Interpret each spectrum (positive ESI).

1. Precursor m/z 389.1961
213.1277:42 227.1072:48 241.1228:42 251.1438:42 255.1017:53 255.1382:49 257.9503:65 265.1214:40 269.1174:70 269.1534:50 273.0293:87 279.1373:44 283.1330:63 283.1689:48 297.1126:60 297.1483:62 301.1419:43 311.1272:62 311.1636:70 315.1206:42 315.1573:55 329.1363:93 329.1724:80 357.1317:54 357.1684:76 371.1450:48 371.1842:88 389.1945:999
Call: Ion formula probably C22H29O6+. Another ion of the same compound would help confirm this. Observed at 10.5 min.

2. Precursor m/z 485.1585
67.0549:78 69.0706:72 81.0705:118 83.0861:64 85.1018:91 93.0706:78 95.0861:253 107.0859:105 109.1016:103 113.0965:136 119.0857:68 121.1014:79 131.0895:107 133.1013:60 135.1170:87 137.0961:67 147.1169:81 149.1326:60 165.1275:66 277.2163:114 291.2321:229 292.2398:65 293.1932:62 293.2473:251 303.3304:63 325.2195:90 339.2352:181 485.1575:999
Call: Small ions: 147.1169 C11H15+, 135.1170 C10H15+, 113.0965 C7H13O+, 109.1016 C8H13+, 107.0859 C8H11+, 95.0861 C7H11+, 85.1018 C6H13+, 81.0705 C6H9+. Observed at 10.7 min.

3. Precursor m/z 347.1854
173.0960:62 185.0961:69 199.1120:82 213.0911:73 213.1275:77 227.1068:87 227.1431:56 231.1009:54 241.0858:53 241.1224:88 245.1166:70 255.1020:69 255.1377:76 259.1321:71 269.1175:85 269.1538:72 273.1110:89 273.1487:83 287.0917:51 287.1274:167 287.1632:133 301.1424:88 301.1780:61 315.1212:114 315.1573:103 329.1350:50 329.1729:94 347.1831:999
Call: Unassigned. Observed at 10.5 min.

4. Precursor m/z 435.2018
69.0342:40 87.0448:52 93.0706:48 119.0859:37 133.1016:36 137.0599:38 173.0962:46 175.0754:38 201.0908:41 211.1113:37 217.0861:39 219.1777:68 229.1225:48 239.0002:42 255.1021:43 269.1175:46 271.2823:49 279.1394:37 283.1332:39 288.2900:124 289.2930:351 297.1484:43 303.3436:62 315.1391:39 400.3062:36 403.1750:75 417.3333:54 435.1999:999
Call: Ion formula probably C23H31O8+. A better scan would help confirm this. Observed at 10.5 min.

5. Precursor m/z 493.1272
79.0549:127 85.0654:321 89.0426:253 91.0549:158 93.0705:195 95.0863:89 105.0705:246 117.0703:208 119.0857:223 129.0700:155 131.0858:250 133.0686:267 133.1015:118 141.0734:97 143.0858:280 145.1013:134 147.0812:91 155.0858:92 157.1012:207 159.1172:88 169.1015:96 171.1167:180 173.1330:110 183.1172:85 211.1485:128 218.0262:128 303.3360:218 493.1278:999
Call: Candidate ion formulas, none certain: C22H25N2O9S+, score 0.21. Small ions: 157.1012 C12H13+, 143.0858 C11H11+, 131.0858 C10H11+, 119.0857 C9H11+, 117.0703 C9H9+, 105.0705 C8H9+, 93.0705 C7H9+, 85.0654 C5H9O+. Observed at 10.3 min.

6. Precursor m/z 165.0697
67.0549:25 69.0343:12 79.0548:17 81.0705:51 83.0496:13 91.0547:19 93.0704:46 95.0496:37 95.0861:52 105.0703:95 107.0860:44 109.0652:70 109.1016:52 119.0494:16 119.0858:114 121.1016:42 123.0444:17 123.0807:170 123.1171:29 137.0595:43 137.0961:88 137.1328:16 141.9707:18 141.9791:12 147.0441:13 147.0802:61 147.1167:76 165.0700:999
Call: Small ions: 91.0547 C7H7+. Observed at 10.6 min.

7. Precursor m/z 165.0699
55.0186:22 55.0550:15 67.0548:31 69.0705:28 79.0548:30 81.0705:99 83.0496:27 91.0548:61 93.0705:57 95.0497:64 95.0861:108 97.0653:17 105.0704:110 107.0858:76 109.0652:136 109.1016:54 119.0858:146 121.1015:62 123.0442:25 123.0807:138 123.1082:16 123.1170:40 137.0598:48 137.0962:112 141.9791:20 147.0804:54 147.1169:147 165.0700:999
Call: Small ions: 91.0548 C7H7+. Commonly read as 91.0548 (benzyl or tropylium), though other structures fit. Observed at 10.5 min.

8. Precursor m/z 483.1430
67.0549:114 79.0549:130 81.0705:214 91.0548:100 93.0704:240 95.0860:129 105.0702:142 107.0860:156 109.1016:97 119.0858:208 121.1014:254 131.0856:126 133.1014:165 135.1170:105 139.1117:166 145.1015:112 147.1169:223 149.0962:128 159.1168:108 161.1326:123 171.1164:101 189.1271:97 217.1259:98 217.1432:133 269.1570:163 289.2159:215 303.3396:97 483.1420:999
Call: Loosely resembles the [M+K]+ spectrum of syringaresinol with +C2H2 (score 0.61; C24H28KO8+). Candidate ion formulas, none certain: C24H24ClN4O5+, score 0.11. Small ions: 147.1169 C11H15+, 139.1117 C9H15O+, 133.1014 C10H13+, 121.1014 C9H13+, 119.0858 C9H11+, 107.0860 C8H11+, 93.0704 C7H9+, 81.0705 C6H9+. Observed at 10.4 min.

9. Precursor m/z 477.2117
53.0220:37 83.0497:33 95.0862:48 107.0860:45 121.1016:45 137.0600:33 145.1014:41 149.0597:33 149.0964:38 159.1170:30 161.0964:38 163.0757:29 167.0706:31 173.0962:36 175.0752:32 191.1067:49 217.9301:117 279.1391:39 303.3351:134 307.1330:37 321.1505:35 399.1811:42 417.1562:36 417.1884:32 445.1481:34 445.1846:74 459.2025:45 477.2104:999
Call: Ion formula probably C25H33O9+. Observed at 10.6 min.

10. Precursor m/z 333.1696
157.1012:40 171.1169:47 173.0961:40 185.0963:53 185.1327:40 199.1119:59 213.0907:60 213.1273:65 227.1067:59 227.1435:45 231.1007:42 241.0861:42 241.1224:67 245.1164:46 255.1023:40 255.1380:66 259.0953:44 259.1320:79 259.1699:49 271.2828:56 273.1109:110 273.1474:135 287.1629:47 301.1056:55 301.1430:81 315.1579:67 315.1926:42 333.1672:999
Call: Losses from the precursor: CH4O to 301.1430, C2H2O3 to 259.1699, C6H10O5 to 171.1169. Small ions: 173.0961 C12H13O+, 171.1169 C13H15+, 157.1012 C12H13+. Observed at 10.6 min.

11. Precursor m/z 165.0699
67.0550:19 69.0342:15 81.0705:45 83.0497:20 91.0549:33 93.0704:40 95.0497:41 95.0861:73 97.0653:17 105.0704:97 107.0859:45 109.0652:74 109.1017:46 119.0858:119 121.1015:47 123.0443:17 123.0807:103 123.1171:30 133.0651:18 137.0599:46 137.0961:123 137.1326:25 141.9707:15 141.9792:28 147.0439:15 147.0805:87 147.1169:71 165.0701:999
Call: Small ions: 91.0549 C7H7+. Commonly read as 91.0549 (benzyl or tropylium), though other structures fit. Observed at 10.4 min.

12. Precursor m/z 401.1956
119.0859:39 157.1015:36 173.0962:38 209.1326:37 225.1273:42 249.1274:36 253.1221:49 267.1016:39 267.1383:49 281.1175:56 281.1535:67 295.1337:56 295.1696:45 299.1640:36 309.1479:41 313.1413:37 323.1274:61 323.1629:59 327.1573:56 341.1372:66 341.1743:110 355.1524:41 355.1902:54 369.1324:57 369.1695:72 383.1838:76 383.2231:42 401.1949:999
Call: Fragment formulas: 369.1695 C22H25O5+, 295.1337 C19H19O3+, 281.1535 C19H21O2+, 281.1175 C18H17O3+. Ion formula probably C23H29O6+. Observed at 10.6 min.

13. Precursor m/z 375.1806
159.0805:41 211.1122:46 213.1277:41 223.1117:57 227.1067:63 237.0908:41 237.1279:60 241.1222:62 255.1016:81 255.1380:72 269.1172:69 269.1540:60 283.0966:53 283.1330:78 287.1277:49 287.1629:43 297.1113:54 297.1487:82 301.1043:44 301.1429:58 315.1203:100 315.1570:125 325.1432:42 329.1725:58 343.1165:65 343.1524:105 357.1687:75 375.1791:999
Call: Peaks explained: 297.1487 C19H21O3+, 283.1330 C18H19O3+, 255.1380 C17H19O2+, 255.1016 C16H15O3+. Ion C21H27O6+, likely [M+H]+ of C21H26O6; structure open. Observed at 10.4 min.

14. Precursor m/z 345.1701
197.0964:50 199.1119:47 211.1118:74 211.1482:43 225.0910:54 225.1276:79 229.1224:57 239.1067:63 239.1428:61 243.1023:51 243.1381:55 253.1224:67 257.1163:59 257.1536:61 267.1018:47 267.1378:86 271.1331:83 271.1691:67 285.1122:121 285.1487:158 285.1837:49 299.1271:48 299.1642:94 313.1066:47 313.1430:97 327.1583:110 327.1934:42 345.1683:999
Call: Losses from the precursor: CH2O2 to 299.1642, C2H4O2 to 285.1487, C6H10O4 to 199.1119. Observed at 10.4 min.

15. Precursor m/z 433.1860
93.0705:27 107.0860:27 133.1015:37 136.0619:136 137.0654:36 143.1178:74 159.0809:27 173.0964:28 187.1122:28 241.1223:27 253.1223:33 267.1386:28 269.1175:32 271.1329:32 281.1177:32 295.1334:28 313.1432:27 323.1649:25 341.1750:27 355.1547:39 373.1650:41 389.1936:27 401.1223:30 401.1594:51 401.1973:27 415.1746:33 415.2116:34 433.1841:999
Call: Losses from the precursor: C2H4O2 to 373.1650, C6H10O5 to 271.1329, C6H12O6 to 253.1223. Small ions: 143.1178 C7H15N2O+, 136.0619 C5H6N5+, 133.1015 C10H13+, 107.0860 C8H11+, 93.0705 C7H9+. Commonly read as 136.0619 (protonated adenine), though other structures fit. Observed at 10.4 min.

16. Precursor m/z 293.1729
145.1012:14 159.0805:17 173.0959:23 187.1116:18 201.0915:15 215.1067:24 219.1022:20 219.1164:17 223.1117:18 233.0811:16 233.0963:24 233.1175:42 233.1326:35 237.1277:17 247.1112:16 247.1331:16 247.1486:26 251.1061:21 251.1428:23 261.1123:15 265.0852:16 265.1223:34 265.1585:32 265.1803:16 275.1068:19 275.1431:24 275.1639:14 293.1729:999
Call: Losses from the precursor: H2O to 275.1639. Small ions: 159.0805 C11H11O+, 145.1012 C11H13+. Observed at 10.5 min.

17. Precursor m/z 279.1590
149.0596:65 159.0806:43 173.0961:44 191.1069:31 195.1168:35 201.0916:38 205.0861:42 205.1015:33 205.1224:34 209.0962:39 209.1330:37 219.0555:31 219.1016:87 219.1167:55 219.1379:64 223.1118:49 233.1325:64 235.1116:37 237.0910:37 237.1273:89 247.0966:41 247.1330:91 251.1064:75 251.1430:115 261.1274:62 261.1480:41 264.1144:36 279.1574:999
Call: Losses from the precursor: H2O to 261.1480, CH4O to 247.1330, C2H4O2 to 219.1379. Small ions: 173.0961 C12H13O+. Observed at 10.4 min.

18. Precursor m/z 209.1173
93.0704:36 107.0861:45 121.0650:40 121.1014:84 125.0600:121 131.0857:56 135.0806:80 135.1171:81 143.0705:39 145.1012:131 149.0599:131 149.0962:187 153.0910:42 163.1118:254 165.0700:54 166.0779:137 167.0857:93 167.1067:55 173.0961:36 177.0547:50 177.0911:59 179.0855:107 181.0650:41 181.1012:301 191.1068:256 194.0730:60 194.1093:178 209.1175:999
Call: Fragment formulas: 191.1068 C12H15O2+, 163.1118 C11H15O+, 149.0962 C10H13O+, 149.0599 C9H9O2+, 145.1012 C11H13+, 125.0600 C7H9O2+. Composition C12H17O3+; not identified further. Observed at 10.4 min.

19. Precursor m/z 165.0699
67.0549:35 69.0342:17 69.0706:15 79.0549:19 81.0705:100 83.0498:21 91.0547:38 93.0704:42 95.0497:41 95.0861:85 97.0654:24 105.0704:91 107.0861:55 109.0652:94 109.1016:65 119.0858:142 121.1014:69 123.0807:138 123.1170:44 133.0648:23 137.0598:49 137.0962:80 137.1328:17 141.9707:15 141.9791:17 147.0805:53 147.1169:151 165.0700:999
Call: Small ions: 91.0547 C7H7+. Commonly read as 91.0547 (benzyl or tropylium), though other structures fit. Observed at 10.5 min.

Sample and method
Listed for the study as a whole: Synechococcus, environmental samples
MS platform: Orbitrap QExactive HF
Preparation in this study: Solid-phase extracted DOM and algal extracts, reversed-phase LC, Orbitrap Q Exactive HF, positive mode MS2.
Material: mixture of algal extract and marine DOM
Study: DOM Interlab-LCMS 2021 - lab15
